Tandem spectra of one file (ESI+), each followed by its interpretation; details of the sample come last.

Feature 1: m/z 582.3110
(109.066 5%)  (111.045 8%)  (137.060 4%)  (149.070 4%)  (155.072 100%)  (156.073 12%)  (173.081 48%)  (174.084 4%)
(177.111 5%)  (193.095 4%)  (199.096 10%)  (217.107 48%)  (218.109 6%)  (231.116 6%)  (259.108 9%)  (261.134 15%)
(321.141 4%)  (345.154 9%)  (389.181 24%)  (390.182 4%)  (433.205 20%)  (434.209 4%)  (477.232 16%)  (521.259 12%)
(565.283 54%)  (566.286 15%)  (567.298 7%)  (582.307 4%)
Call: Ion formula probably C26H48NO13+. Estimated probability 0.54. Observed at 290 s.
Peaks: 109.066 C7H9O+; 111.045 C6H7O2+; 137.060 C8H9O2+; 155.072 C8H11O3+; 173.081 C8H13O4+; 177.111 C8H17O4+; 199.096 C10H15O4+; 217.107 C10H17O5+; 231.116 C18H15+; 261.134 C12H21O6+; 345.154 C16H25O8+; 389.181 C18H29O9+ loss of C8H19NO4; 433.205 C20H33O10+ loss of C6H15NO3; 477.232 C22H37O11+ loss of C4H11NO2; 521.259 C24H41O12+ loss of C2H7NO; 565.283 C26H45O13+ loss of NH3; 582.307 C26H48NO13+ (precursor)

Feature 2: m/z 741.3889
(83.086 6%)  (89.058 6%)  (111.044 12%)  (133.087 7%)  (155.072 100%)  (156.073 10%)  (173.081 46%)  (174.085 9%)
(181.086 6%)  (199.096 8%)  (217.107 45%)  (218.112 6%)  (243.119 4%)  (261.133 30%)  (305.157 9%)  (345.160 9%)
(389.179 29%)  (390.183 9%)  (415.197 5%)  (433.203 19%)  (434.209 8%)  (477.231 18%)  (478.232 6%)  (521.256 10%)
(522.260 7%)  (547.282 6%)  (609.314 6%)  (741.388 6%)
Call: By mass alone: 89.058 C4H9O2+, 83.086 C6H11+. Observed at 297 s.

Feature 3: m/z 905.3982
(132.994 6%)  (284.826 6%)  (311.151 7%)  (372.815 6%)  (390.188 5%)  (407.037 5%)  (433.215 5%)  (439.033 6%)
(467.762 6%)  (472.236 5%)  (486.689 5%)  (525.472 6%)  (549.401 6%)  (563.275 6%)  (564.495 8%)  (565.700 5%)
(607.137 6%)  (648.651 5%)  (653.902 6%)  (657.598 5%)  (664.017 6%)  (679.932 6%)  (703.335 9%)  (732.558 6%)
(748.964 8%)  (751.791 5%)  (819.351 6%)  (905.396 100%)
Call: Ion formula probably C40H66NaO21+. This ion alone may not settle the call. Observed at 318 s.

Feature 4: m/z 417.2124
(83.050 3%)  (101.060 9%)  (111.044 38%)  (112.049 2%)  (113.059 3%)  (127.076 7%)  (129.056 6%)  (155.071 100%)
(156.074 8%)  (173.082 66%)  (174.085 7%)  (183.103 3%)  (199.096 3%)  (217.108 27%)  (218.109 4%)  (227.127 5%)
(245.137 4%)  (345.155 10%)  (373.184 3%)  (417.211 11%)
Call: Ion C20H33O9+, likely [M+H]+ of C20H32O9; structure open. Estimated probability 0.73. Observed at 314 s.
Ranked candidates for C20H32O9 [M+H]+: O=C1CCCCC(=O)OCCOCCOC(=O)CCCCC(=O)OCCCCO1 (in silico): 0.12; CC1CCOC(=O)CCCCC(=O)OCCOCCOC(=O)CCCCC(=O)O1 (in silico): 0.03; other: 0.85
Peaks: 101.060 C5H9O2+; 111.044 C6H7O2+; 127.076 C7H11O2+; 129.056 C6H9O3+; 155.071 C8H11O3+; 173.082 C8H13O4+; 217.108 C10H17O5+; 227.127 C12H19O4+ loss of C8H14O5; 345.155 C16H25O8+ loss of C4H8O; 417.211 C20H33O9+ (precursor)

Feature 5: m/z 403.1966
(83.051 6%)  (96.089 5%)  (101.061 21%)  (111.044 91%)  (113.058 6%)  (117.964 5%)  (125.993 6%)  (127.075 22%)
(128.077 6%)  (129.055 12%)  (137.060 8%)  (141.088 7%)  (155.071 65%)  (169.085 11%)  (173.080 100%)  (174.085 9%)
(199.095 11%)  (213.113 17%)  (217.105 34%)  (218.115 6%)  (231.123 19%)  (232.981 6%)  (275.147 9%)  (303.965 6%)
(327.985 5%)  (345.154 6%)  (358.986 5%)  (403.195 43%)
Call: Tentative formulas, best first: C19H31O9+, score 0.62. Top candidate: [M+H]+ of C19H30O9. Under C19H31O9+: fragments: 345.154 C16H25O8+, 275.147 C13H23O6+, 231.123 C11H19O5+, 217.105 C10H17O5+, 213.113 C11H17O4+, 199.095 C10H15O4+, 173.080 C8H13O4+, 169.085 C9H13O3+, 155.071 C8H11O3+, 137.060 C8H9O2+, 129.055 C6H9O3+, 127.075 C7H11O2+, 113.058 C6H9O2+, 111.044 C6H7O2+, 101.061 C5H9O2+, 83.051 C5H7O+. Observed at 303 s.

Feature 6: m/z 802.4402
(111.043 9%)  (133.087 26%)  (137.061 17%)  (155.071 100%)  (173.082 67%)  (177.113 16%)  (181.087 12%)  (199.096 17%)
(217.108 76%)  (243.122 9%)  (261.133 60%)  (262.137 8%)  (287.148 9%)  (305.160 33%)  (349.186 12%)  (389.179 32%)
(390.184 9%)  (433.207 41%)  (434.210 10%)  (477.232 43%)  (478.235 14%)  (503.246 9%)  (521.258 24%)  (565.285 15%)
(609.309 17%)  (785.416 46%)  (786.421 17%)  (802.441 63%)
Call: Ion C36H68NO18+, likely [M+NH4]+ of C36H64O18; structure open. Estimated probability 0.79. Observed at 297 s.
Peaks: 111.043 C6H7O2+; 133.087 C6H13O3+; 137.061 C8H9O2+; 155.071 C8H11O3+; 173.082 C8H13O4+; 177.113 C8H17O4+; 181.087 C10H13O3+; 199.096 C10H15O4+; 217.108 C10H17O5+; 243.122 C12H19O5+; 261.133 C12H21O6+; 287.148 C14H23O6+; 305.160 C14H25O7+; 349.186 C16H29O8+; 477.232 C22H37O11+; 521.258 C24H41O12+; 565.285 C26H45O13+; 609.309 C28H49O14+ loss of C8H19NO4; 785.416 C36H65O18+ loss of NH3; 802.441 C36H68NO18+ (precursor)

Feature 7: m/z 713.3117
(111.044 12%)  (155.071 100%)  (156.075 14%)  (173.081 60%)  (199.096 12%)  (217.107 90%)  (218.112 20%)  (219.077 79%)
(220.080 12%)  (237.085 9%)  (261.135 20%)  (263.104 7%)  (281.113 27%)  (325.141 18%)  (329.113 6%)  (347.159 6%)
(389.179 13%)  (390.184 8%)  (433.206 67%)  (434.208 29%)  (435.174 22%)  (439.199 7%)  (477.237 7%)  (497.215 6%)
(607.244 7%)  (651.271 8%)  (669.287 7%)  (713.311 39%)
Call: Not annotated. Observed at 311 s.

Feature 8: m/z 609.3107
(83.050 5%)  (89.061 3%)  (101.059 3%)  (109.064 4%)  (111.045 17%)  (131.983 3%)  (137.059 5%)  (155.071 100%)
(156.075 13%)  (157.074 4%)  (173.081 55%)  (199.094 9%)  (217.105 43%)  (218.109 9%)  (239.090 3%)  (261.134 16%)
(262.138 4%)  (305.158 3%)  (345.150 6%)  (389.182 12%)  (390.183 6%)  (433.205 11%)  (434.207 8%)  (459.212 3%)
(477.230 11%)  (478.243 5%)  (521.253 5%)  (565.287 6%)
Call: Ion formula probably C28H49O14+. Estimated probability 0.85. Observed at 292 s.
Peaks: 83.050 C5H7O+; 109.064 C7H9O+; 111.045 C6H7O2+; 137.059 C8H9O2+; 155.071 C8H11O3+; 173.081 C8H13O4+; 217.105 C10H17O5+; 261.134 C12H21O6+; 389.182 C18H29O9+; 433.205 C20H33O10+ loss of C8H16O4; 477.230 C22H37O11+ loss of C6H12O3; 565.287 C26H45O13+ loss of C2H4O

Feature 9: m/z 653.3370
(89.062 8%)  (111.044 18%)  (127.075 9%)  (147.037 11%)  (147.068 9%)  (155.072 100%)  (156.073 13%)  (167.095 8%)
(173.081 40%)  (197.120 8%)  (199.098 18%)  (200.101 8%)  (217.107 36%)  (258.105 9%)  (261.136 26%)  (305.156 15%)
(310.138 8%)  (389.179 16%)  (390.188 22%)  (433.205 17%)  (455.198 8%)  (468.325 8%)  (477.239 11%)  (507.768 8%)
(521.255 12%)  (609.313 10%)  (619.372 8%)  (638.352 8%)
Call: Ion C30H53O15+, likely [M+H]+ of C30H52O15; structure open. Estimated probability 0.76. Observed at 295 s.
Peaks: 111.044 C6H7O2+; 127.075 C7H11O2+; 155.072 C8H11O3+; 173.081 C8H13O4+; 199.098 C10H15O4+; 217.107 C10H17O5+; 261.136 C12H21O6+; 305.156 C21H21O2+; 389.179 C18H29O9+; 433.205 C20H33O10+; 477.239 C22H37O11+ loss of C8H16O4; 521.255 C24H41O12+ loss of C6H12O3; 609.313 C28H49O14+ loss of C2H4O

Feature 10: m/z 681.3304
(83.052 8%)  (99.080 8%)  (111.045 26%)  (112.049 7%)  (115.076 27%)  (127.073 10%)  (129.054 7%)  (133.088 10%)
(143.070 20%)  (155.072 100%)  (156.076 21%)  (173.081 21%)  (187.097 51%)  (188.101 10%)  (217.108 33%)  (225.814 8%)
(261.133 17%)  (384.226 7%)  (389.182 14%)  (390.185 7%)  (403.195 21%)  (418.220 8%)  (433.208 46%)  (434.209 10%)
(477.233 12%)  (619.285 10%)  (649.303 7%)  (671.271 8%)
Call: Ion C31H53O16+, likely [M+H]+ of C31H52O16; structure open. Class: Carboxylic acids and derivatives. Estimated probability 0.88. Observed at 317 s.
Peaks: 99.080 C6H11O+; 111.045 C6H7O2+; 115.076 C6H11O2+; 129.054 C6H9O3+; 143.070 C7H11O3+; 155.072 C8H11O3+; 173.081 C8H13O4+; 187.097 C9H15O4+; 217.108 C10H17O5+; 261.133 C12H21O6+; 389.182 C18H29O9+; 403.195 C19H31O9+; 433.208 C20H33O10+; 477.233 C22H37O11+; 649.303 C30H49O15+ loss of CH4O

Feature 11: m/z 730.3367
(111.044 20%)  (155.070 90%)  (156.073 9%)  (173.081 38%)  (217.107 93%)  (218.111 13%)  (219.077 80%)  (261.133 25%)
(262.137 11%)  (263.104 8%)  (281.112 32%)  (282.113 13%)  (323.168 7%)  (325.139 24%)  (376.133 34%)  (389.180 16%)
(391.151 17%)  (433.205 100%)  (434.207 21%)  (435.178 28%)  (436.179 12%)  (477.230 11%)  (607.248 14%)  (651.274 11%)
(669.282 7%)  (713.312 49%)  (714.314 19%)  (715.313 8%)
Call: Precursor loses NH3 to 713.312. Tentative formulas, best first: C40H48N3O10+, score 0.45; C33H52N3O15+, score 0.14. Observed at 322 s.

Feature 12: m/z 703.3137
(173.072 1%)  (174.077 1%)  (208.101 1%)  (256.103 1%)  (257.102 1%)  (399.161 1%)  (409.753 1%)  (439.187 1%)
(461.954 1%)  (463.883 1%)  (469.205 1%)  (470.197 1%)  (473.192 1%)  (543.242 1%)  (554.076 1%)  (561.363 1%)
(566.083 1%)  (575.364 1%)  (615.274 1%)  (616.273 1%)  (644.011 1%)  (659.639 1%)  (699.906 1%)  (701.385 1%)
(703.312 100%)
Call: The ion is C31H52NaO16+. This ion alone may not settle the call. Observed at 315 s.

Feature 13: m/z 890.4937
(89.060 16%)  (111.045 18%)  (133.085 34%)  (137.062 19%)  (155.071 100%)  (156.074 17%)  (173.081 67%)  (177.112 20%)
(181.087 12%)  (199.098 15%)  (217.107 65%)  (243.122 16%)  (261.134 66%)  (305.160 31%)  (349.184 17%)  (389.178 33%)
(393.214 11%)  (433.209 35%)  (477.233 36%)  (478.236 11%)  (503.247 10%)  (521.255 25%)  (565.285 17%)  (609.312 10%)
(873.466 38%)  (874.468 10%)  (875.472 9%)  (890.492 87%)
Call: Ion formula probably C40H76NO20+. Estimated probability 0.85. Observed at 300 s.
Peaks: 89.060 C4H9O2+; 111.045 C6H7O2+; 133.085 C6H13O3+; 137.062 C8H9O2+; 155.071 C8H11O3+; 173.081 C8H13O4+; 177.112 C8H17O4+; 181.087 C10H13O3+; 199.098 C10H15O4+; 217.107 C10H17O5+; 243.122 C12H19O5+; 261.134 C12H21O6+; 305.160 C14H25O7+; 393.214 C18H33O9+; 433.209 C20H33O10+; 521.255 C24H41O12+; 565.285 C26H45O13+; 609.312 C28H49O14+; 873.466 C40H73O20+ loss of NH3; 890.492 C40H76NO20+ (precursor)

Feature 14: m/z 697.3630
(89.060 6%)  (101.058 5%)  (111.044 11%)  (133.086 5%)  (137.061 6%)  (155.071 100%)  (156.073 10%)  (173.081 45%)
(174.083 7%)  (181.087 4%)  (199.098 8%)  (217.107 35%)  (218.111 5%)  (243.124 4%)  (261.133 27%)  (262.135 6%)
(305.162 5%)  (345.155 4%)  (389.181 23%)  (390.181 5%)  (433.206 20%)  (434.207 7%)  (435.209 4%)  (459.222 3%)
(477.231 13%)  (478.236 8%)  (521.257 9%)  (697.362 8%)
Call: Ion formula probably C32H57O16+. This ion alone may not settle the call. Estimated probability 0.86. Observed at 295 s.
Peaks: 89.060 C4H9O2+; 111.044 C6H7O2+; 133.086 C6H13O3+; 137.061 C8H9O2+; 155.071 C8H11O3+; 173.081 C8H13O4+; 199.098 C10H15O4+; 217.107 C10H17O5+; 261.133 C12H21O6+; 305.162 C14H25O7+; 345.155 C16H25O8+; 389.181 C18H29O9+; 433.206 C20H33O10+; 477.231 C22H37O11+; 521.257 C24H41O12+ loss of C8H16O4; 697.362 C32H57O16+ (precursor)

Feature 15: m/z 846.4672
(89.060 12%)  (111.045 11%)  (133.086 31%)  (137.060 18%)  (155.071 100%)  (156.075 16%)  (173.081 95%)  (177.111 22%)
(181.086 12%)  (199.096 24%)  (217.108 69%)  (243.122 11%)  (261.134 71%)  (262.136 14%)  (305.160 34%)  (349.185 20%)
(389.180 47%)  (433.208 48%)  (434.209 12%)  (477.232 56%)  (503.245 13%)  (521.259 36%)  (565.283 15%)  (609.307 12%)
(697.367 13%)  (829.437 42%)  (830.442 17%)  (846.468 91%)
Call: Ion formula probably C38H72NO19+. Estimated probability 0.53. Observed at 299 s.
Peaks: 89.060 C4H9O2+; 111.045 C6H7O2+; 133.086 C6H13O3+; 137.060 C8H9O2+; 155.071 C8H11O3+; 173.081 C8H13O4+; 177.111 C8H17O4+; 181.086 C10H13O3+; 199.096 C10H15O4+; 217.108 C10H17O5+; 243.122 C12H19O5+; 261.134 C12H21O6+; 305.160 C14H25O7+; 349.185 C16H29O8+; 389.180 C18H29O9+; 433.208 C20H33O10+; 477.232 C22H37O11+; 521.259 C24H41O12+; 565.283 C26H45O13+; 609.307 C28H49O14+; 697.367 C32H57O16+ loss of C6H15NO3; 829.437 C38H69O19+ loss of NH3; 846.468 C38H72NO19+ (precursor)

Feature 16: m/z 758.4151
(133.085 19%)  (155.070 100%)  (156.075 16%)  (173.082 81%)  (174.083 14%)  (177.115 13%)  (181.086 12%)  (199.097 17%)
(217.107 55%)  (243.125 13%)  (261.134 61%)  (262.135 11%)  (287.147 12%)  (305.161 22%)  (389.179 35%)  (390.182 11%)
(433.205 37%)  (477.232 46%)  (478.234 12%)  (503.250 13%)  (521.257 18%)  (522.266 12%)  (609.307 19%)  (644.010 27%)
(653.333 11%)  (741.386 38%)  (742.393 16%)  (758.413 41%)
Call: Ion formula probably C34H64NO17+. Estimated probability 0.60. Observed at 298 s.
Peaks: 133.085 C6H13O3+; 155.070 C8H11O3+; 173.082 C8H13O4+; 181.086 C10H13O3+; 199.097 C10H15O4+; 217.107 C10H17O5+; 243.125 C12H19O5+; 261.134 C12H21O6+; 287.147 C14H23O6+; 305.161 C14H25O7+; 433.205 C20H33O10+; 477.232 C22H37O11+; 521.257 C24H41O12+; 609.307 C28H49O14+ loss of C6H15NO3; 653.333 C30H53O15+ loss of C4H11NO2; 741.386 C34H61O17+ loss of NH3; 742.393 C33H60NO17+ loss of CH4; 758.413 C34H64NO17+ (precursor)

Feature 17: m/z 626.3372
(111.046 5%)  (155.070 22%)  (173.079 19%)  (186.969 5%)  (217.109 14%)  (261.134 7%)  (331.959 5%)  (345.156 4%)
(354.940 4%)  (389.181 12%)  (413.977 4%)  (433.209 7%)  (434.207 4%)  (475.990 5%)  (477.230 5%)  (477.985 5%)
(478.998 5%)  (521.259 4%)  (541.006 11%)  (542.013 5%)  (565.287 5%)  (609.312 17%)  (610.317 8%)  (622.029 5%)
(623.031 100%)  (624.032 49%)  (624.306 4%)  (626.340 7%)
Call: The ion is C28H52NO14+. This scan alone may not settle the call. Some main peaks are unassigned, so the spectrum may be mixed. Observed at 294 s.

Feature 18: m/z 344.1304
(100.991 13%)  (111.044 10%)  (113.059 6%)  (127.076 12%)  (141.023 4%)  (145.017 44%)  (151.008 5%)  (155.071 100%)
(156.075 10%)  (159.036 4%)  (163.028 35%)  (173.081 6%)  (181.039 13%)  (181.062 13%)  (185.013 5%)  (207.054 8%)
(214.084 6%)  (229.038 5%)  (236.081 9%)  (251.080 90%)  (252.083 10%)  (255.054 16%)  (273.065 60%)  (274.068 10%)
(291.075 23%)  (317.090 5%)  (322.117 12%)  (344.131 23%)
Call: Ion formula probably C15H22NO8+. The call may need more than this one scan. Estimated probability 0.53. Observed at 327 s.
Peaks: 111.044 C6H7O2+; 113.059 C6H9O2+; 127.076 C7H11O2+; 155.071 C8H11O3+ loss of C7H11NO5; 173.081 C8H13O4+ loss of C7H9NO4; 344.131 C15H22NO8+ (precursor)

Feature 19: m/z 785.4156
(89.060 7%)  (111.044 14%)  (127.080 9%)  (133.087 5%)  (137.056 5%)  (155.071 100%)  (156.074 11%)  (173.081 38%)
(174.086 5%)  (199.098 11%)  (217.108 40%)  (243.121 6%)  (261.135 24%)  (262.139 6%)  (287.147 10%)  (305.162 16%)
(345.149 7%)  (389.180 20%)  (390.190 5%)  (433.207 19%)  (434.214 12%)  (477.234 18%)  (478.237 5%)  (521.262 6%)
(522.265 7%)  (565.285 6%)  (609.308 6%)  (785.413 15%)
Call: Ion formula probably C36H65O18+. This ion alone may not settle the call. Estimated probability 0.69. Observed at 298 s.
Peaks: 89.060 C4H9O2+; 111.044 C6H7O2+; 133.087 C6H13O3+; 155.071 C8H11O3+; 173.081 C8H13O4+; 199.098 C10H15O4+; 217.108 C10H17O5+; 243.121 C12H19O5+; 261.135 C12H21O6+; 305.162 C14H25O7+; 345.149 C23H21O3+; 433.207 C20H33O10+; 477.234 C22H37O11+; 521.262 C24H41O12+; 565.285 C26H45O13+; 609.308 C28H49O14+ loss of C8H16O4; 785.413 C36H65O18+ (precursor)

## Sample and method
Instrument: maXis
Run type: blank
Method: C18 reversed phase, positive mode, LC-MS/MS, maXis Impact
Project: Swab background analysis of catchall buccal swabs
